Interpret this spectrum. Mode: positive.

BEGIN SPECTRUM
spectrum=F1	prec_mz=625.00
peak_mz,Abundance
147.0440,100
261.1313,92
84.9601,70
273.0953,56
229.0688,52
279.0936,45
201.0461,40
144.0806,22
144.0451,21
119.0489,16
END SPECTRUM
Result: Likely inorganic or metal-containing ion. This scan alone may not settle the call. Eluted at 2.8 min.

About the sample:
Sample: run type: pooled QC; method: UPLC T3 column, positive mode, Q-TOF DIA
Dataset: CoverCrop RootExudates LCMS/MS DIA
Keywords: cover crops, root exudates
Repository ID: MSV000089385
